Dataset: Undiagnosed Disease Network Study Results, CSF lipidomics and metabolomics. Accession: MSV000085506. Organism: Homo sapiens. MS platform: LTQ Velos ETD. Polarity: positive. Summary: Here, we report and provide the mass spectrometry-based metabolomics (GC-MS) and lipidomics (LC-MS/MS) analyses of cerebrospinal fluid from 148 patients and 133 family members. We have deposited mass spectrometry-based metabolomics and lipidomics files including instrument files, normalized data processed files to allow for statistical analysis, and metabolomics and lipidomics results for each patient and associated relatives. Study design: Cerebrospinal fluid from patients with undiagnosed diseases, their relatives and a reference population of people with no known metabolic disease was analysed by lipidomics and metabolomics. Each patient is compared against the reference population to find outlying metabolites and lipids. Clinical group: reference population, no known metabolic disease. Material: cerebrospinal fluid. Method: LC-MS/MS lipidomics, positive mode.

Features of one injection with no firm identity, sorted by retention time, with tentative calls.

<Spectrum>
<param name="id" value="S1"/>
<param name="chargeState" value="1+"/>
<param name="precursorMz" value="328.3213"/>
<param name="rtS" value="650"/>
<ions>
  <peak mz="95.0856" intensity="95" annotation="C7H11+"/>
  <peak mz="97.1012" intensity="50" annotation="C7H13+"/>
  <peak mz="109.1014" intensity="82" annotation="C8H13+"/>
  <peak mz="111.1171" intensity="30"/>
  <peak mz="123.1171" intensity="43" annotation="C9H15+"/>
  <peak mz="137.1328" intensity="27"/>
  <peak mz="255.2330" intensity="28"/>
  <peak mz="267.2692" intensity="57" annotation="C18H35O+ loss of C2H7NO"/>
  <peak mz="310.3113" intensity="271" annotation="C20H40NO+ loss of H2O"/>
  <peak mz="311.2952" intensity="905" annotation="C20H39O2+ loss of NH3"/>
  <peak mz="328.3219" intensity="1000" annotation="C20H42NO2+ precursor"/>
</ions>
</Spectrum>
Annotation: [M+H]+ of C20H41NO2; probably NAE 18:0, CCCCCCCCCCCCCCCCCC(=O)NCCO or a near isomer. Confidence 0.70.
Chance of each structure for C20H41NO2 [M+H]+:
- 0.70 NAE 18:0, CCCCCCCCCCCCCCCCCC(=O)NCCO
- 0.30 something else

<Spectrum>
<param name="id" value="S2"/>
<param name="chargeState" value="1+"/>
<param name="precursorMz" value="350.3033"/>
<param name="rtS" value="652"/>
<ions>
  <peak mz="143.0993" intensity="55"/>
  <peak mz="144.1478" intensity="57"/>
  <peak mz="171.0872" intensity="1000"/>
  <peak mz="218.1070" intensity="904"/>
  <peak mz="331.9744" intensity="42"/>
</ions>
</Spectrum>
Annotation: The ion is C20H41NNaO2+. This ion alone may not settle the call.

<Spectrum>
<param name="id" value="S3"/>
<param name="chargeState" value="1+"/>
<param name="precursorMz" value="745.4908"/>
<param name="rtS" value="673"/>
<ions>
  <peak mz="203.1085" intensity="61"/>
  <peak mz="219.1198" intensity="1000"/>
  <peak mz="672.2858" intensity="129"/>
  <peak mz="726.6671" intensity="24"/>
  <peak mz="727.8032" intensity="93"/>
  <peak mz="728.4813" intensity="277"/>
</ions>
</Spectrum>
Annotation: Tentative composition C44H65N4O6+. This ion alone may not settle the call.

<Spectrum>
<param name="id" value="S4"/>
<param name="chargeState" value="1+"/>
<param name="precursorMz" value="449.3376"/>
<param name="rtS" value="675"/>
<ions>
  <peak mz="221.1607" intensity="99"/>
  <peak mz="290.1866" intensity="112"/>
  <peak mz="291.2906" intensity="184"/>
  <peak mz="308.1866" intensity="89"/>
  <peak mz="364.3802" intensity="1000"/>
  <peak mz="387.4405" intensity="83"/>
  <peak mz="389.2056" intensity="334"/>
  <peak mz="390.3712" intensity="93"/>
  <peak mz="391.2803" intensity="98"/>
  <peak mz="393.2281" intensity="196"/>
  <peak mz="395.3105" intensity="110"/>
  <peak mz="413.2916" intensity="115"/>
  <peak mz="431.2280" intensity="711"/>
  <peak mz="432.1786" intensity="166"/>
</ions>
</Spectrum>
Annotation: Tentative composition C26H45N2O4+. A better scan would help confirm this. Much of the strong signal is not assigned to this ion.

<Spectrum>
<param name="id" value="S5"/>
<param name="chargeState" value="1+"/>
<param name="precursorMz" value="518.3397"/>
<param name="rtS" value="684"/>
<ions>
  <peak mz="132.0948" intensity="36"/>
  <peak mz="133.0835" intensity="68"/>
  <peak mz="143.0100" intensity="30"/>
  <peak mz="152.1491" intensity="32"/>
  <peak mz="206.1323" intensity="33"/>
  <peak mz="302.2387" intensity="30"/>
  <peak mz="322.7032" intensity="33"/>
  <peak mz="333.1297" intensity="57"/>
  <peak mz="389.1888" intensity="1000" annotation="C22H30O4P+ loss of C8H19N"/>
  <peak mz="400.8256" intensity="38"/>
  <peak mz="407.9841" intensity="35"/>
  <peak mz="445.2517" intensity="723" annotation="C26H38O4P+ loss of C4H11N"/>
  <peak mz="501.3149" intensity="364" annotation="C30H46O4P+ loss of NH3"/>
</ions>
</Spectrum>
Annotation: Tentative composition C30H49NO4P+. This ion alone may not settle the call. Confidence 0.72.

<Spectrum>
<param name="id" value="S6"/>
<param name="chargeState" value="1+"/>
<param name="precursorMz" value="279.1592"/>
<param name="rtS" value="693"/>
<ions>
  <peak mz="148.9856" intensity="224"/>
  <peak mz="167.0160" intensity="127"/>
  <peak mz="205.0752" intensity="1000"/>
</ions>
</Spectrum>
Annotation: The ion is C16H23O4+. A better scan would help confirm this. Much of the strong signal is not assigned to this ion.

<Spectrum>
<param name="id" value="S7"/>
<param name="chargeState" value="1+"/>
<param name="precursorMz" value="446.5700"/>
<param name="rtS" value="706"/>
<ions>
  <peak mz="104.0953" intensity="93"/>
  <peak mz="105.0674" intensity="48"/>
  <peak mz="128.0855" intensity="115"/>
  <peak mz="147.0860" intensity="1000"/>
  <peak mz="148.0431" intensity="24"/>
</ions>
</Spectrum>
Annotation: Likely siloxane background ion. A better scan would help confirm this. Confidence 0.93.

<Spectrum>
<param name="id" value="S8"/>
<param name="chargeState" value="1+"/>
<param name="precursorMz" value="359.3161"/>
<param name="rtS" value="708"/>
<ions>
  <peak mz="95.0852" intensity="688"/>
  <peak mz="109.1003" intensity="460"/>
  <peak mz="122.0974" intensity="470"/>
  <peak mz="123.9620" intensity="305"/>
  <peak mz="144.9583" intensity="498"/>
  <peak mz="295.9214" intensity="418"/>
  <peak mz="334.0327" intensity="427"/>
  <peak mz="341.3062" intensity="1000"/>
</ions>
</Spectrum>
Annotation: Tentatively the lipid MG 18:0 (C21H42O4, [M+H]+).

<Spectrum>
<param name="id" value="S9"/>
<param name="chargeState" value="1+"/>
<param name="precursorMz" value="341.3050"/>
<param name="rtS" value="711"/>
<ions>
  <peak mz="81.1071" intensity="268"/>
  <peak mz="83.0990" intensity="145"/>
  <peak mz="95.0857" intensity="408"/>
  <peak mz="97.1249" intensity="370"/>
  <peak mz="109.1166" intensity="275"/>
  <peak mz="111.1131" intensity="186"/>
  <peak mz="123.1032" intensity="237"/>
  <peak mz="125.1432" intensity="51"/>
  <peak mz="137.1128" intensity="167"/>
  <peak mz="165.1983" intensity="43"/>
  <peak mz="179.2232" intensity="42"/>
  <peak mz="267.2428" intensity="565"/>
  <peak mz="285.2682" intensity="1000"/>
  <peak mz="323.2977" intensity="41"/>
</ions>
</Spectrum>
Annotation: The ion is C21H41O3+. A better scan would help confirm this. Much of the strong signal is not assigned to this ion.

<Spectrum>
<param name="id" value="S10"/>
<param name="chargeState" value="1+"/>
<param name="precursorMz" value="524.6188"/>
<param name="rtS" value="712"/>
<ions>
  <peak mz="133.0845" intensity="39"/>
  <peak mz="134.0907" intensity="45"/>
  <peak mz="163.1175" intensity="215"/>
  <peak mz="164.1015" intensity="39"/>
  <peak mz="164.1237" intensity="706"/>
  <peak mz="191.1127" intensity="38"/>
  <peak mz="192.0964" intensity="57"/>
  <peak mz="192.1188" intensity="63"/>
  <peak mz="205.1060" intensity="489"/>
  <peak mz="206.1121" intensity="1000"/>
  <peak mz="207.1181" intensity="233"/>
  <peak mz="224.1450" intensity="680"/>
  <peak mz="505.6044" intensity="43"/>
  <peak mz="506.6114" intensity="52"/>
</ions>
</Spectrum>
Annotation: Likely inorganic or metal-containing ion. A better scan would help confirm this. Confidence 0.78.

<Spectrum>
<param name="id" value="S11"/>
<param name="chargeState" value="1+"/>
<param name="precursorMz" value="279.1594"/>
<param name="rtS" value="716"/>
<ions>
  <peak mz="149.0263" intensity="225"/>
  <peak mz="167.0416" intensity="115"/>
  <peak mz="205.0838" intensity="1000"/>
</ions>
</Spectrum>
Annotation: C16H23O4+; most likely C16H22O4 as [M+H]+. No structure assigned. Much of the strong signal is not assigned to this ion.

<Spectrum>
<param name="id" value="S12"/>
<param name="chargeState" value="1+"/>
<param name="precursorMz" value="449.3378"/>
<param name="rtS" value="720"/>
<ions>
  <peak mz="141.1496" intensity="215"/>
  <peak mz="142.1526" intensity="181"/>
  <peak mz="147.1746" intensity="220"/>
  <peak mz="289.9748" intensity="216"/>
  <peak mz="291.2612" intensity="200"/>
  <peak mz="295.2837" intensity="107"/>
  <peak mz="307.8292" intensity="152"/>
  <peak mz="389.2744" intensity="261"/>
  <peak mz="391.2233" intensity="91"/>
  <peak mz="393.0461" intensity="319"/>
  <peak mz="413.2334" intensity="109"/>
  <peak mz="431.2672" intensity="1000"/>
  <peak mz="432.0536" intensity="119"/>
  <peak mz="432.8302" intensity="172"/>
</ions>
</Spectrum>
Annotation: Tentative composition C26H45N2O4+. A better scan would help confirm this. Much of the strong signal is not assigned to this ion.

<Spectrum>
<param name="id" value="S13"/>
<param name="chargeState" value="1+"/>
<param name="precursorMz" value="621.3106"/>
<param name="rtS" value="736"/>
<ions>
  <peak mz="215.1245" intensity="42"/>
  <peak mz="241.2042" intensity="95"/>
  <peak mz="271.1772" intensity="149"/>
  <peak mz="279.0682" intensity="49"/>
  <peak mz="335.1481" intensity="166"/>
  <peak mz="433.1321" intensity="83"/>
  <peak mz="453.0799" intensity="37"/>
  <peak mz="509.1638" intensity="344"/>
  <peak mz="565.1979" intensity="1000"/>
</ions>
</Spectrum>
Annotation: The ion is C33H51O7P2+. A better scan would help confirm this. Much of the strong signal is not assigned to this ion.

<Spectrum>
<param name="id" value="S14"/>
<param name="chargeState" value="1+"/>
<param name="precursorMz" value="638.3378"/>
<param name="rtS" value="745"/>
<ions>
  <peak mz="450.4205" intensity="21"/>
  <peak mz="553.0621" intensity="26"/>
  <peak mz="578.2566" intensity="37"/>
  <peak mz="581.2701" intensity="182" annotation="C29H45NO7P2+•"/>
  <peak mz="582.3734" intensity="820"/>
  <peak mz="602.1672" intensity="29"/>
  <peak mz="620.2397" intensity="28"/>
  <peak mz="621.3379" intensity="1000" annotation="C33H53NO6P2+•"/>
  <peak mz="629.7828" intensity="62"/>
</ions>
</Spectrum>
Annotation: Tentative composition C33H54NO7P2+. This ion alone may not settle the call. Confidence 0.90.

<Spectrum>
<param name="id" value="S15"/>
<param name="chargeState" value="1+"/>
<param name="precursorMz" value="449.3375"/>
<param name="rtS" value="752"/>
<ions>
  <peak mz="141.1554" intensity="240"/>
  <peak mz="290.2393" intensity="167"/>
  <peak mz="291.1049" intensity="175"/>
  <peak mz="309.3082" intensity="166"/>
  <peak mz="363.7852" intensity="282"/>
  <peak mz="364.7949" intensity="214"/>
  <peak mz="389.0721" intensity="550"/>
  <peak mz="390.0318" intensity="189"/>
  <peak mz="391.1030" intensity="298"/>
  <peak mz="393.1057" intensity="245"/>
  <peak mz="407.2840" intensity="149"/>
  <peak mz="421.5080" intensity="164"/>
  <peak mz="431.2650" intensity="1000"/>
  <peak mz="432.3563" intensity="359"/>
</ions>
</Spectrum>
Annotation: The ion is C26H45N2O4+. A better scan would help confirm this. Much of the strong signal is not assigned to this ion.

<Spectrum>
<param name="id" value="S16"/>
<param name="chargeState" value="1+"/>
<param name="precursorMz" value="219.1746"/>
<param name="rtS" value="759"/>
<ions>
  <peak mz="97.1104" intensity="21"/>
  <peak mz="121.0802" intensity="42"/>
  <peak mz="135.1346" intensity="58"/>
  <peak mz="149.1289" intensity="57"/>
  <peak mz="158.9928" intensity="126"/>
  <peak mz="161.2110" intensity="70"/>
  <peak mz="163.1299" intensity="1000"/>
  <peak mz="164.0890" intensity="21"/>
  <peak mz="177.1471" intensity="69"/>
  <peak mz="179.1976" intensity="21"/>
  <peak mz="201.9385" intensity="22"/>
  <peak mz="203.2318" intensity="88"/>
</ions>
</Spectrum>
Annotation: Tentative composition C15H23O+. A better scan would help confirm this. Much of the strong signal is not assigned to this ion.

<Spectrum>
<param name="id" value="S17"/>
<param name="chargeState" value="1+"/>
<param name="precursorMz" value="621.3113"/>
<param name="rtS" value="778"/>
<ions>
  <peak mz="117.0102" intensity="160"/>
  <peak mz="147.1174" intensity="18" annotation="C11H15+"/>
  <peak mz="307.1102" intensity="20" annotation="C16H20O4P+"/>
  <peak mz="321.0294" intensity="38" annotation="C11H15O7P2+"/>
  <peak mz="363.1730" intensity="47" annotation="C20H28O4P+"/>
  <peak mz="377.0922" intensity="126" annotation="C15H23O7P2+"/>
  <peak mz="433.1552" intensity="29" annotation="C19H31O7P2+ loss of C14H20"/>
  <peak mz="453.1239" intensity="37" annotation="C21H27O7P2+ loss of C12H24"/>
  <peak mz="479.1754" intensity="39" annotation="C24H33O6P2+ loss of C9H18O"/>
  <peak mz="509.1868" intensity="130" annotation="C25H35O7P2+ loss of C8H16"/>
  <peak mz="535.2388" intensity="72" annotation="C28H41O6P2+ loss of C5H10O"/>
  <peak mz="565.2494" intensity="146" annotation="C29H43O7P2+ loss of C4H8"/>
  <peak mz="591.3018" intensity="31" annotation="C32H49O6P2+ loss of CH2O"/>
  <peak mz="621.3116" intensity="1000" annotation="C33H51O7P2+ precursor"/>
</ions>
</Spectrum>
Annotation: C33H51O7P2+; most likely C33H50O7P2 as [M+H]+. No structure assigned. A better scan would help confirm this. Confidence 0.73.
Chance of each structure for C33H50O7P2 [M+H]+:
- 0.26 CC(C)(C)c1ccc(OP2OCC3(CO2)COP(=O)(Oc2ccc(C(C)(C)C)cc2C(C)(C)C)OC3)c(C(C)(C)C)c1
- 0.03 CC(C)(C)c1ccc(OP2(=O)OCC3(CO2)COP(=O)(c2ccc(C(C)(C)C)cc2C(C)(C)C)OC3)c(C(C)(C)C)c1 (in silico)
- 0.71 something else

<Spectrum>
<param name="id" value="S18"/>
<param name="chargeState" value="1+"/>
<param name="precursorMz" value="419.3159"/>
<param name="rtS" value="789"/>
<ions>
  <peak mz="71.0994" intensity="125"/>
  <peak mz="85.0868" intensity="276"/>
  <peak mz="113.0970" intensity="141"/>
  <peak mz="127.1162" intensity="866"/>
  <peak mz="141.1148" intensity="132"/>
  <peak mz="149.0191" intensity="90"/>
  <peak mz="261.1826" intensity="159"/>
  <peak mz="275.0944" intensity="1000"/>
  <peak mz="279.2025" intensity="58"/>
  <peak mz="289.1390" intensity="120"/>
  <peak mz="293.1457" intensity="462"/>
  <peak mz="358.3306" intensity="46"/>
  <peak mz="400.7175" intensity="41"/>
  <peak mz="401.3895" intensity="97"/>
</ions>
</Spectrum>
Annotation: Tentative composition C26H43O4+. Much of the strong signal is not assigned to this ion.

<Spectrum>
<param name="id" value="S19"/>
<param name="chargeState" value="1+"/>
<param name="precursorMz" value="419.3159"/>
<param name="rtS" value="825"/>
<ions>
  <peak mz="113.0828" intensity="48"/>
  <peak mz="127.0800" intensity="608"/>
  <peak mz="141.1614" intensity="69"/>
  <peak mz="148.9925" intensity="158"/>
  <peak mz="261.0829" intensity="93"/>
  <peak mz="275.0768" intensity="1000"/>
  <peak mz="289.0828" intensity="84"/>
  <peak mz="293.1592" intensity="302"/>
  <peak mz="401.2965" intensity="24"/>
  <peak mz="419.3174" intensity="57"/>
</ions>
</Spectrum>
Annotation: The ion is C26H43O4+. A better scan would help confirm this. Much of the strong signal is not assigned to this ion.

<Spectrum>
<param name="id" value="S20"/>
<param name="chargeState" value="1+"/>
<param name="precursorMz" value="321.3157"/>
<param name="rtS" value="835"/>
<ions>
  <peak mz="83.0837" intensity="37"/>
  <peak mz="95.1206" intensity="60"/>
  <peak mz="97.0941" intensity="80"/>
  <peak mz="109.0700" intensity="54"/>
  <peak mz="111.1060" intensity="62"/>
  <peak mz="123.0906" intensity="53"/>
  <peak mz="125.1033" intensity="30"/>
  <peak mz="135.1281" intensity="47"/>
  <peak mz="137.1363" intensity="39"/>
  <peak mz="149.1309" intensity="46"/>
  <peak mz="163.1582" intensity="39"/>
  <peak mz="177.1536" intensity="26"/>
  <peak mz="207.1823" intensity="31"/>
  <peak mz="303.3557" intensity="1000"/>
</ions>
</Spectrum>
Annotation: The ion is C22H41O+. A better scan would help confirm this. Much of the strong signal is not assigned to this ion.

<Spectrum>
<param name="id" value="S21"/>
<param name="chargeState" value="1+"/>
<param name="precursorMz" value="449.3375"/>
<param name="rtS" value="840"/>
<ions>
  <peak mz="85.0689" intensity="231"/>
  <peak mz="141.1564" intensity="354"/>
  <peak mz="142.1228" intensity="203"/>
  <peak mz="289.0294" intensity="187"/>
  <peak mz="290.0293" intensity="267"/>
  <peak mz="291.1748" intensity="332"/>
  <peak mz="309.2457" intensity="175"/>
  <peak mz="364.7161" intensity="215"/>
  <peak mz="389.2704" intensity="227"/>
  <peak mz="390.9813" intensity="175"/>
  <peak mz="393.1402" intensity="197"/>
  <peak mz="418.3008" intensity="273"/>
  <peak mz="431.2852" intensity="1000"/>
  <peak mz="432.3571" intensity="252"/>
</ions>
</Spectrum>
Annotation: Tentative composition C26H45N2O4+. A better scan would help confirm this. Much of the strong signal is not assigned to this ion.

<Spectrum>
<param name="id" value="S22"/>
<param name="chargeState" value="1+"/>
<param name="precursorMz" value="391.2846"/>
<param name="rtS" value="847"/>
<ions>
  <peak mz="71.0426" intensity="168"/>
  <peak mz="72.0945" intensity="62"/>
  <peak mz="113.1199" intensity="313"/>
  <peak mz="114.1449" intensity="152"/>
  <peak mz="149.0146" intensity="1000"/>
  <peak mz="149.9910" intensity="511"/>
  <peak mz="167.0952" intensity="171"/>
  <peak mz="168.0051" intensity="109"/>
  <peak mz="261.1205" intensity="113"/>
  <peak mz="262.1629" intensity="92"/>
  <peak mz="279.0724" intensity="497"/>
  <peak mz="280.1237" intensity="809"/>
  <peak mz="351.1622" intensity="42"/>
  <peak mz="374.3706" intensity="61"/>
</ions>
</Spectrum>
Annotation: Tentative composition C24H39O4+. A better scan would help confirm this. Much of the strong signal is not assigned to this ion.

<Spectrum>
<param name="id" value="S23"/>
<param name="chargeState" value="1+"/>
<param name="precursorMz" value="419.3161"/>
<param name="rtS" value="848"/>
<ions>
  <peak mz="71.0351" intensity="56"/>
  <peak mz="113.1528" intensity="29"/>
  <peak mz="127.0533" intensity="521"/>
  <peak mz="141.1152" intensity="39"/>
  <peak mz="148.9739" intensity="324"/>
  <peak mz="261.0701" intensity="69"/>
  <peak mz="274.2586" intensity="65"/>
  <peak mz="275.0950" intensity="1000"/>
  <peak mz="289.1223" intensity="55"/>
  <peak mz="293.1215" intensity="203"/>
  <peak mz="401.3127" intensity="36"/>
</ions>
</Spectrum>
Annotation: The ion is C26H43O4+. A better scan would help confirm this. Much of the strong signal is not assigned to this ion.

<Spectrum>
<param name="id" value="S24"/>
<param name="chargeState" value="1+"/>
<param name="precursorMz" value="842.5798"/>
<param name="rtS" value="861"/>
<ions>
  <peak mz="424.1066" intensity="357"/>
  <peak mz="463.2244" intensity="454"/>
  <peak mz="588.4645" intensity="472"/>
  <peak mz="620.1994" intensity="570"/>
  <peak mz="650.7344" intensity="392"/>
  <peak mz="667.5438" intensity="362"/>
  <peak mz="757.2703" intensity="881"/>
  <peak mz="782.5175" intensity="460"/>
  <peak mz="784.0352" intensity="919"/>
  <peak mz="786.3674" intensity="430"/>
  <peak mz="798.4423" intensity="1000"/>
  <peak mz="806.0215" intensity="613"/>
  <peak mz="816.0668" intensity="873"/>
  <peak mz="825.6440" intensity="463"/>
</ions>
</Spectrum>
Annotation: Tentative composition C50H76N5O6+. This ion alone may not settle the call.

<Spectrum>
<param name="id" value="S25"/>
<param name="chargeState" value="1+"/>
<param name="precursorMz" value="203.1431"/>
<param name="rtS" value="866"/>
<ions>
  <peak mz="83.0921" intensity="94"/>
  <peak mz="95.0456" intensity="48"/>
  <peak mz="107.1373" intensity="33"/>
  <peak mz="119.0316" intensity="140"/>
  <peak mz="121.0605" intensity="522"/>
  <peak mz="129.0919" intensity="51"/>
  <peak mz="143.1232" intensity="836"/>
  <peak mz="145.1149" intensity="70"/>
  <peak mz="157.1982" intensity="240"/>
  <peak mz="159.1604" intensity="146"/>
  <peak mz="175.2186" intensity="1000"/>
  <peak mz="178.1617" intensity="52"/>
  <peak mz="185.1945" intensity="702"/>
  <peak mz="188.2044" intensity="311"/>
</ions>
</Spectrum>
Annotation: Tentative composition C14H19O+. A better scan would help confirm this. Much of the strong signal is not assigned to this ion.

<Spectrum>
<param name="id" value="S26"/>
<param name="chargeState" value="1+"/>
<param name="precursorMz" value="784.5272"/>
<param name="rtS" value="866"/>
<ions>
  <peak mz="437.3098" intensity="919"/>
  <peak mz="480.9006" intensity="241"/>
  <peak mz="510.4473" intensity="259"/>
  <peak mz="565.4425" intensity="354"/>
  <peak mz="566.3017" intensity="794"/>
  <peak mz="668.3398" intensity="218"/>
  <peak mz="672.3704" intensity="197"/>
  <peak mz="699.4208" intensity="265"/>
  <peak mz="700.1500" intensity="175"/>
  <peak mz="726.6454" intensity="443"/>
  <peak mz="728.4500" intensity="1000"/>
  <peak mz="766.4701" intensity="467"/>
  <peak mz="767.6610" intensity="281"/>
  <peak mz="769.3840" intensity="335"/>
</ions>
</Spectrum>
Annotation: Tentative composition C48H70N3O6+. This ion alone may not settle the call.

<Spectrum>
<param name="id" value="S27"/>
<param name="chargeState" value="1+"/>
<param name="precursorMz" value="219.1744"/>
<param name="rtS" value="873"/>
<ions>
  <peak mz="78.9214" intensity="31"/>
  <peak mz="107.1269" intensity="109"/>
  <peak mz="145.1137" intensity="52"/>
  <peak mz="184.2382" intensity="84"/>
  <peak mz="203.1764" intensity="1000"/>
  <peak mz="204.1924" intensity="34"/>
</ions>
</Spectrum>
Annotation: Tentative composition C15H23O+. Much of the strong signal is not assigned to this ion.

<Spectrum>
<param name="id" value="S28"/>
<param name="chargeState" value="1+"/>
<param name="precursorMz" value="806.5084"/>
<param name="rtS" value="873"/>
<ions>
  <peak mz="152.0071" intensity="61" annotation="C3H3N3NaO3+"/>
  <peak mz="219.1750" intensity="49" annotation="C15H23O+"/>
  <peak mz="241.1570" intensity="45" annotation="C15H22NaO+"/>
  <peak mz="370.1746" intensity="235" annotation="C18H25N3NaO4+"/>
  <peak mz="588.3421" intensity="169"/>
  <peak mz="806.5104" intensity="1000" annotation="C48H69N3NaO6+ precursor"/>
</ions>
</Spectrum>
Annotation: Tentatively CC(C)Cc1cc(Cn2c(=O)n(Cc3cc(CC(C)C)c(O)c(C(C)(C)C)c3)c(=O)n(Cc3cc(CC(C)C)c(O)c(C(C)(C)C)c3)c2=O)cc(C(C)(C)C)c1O or a related isomer (C48H69N3O6, [M+Na]+). Confidence 0.51.
Chance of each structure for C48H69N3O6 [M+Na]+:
- 0.30 Irganox 3114, CC(C)(C)c1cc(Cn2c(=O)n(Cc3cc(C(C)(C)C)c(O)c(C(C)(C)C)c3)c(=O)n(Cc3cc(C(C)(C)C)c(O)c(C(C)(C)C)c3)c2=O)cc(C(C)(C)C)c1O
- 0.03 CC(C)Cc1cc(Cn2c(=O)n(Cc3cc(CC(C)C)c(O)c(C(C)(C)C)c3)c(=O)n(Cc3cc(CC(C)C)c(O)c(C(C)(C)C)c3)c2=O)cc(C(C)(C)C)c1O
- 0.67 something else

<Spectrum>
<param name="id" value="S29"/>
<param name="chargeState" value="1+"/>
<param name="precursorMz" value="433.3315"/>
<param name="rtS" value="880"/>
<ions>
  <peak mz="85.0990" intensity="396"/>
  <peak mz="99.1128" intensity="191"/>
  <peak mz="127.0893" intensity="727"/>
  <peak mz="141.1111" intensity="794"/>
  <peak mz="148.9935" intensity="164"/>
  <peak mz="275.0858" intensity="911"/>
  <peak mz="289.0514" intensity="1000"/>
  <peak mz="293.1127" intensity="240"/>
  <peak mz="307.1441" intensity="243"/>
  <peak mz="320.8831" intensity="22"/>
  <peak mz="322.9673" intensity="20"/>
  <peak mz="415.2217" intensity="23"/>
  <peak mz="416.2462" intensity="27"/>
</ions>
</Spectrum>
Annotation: Tentative composition C27H45O4+. A better scan would help confirm this. Much of the strong signal is not assigned to this ion.
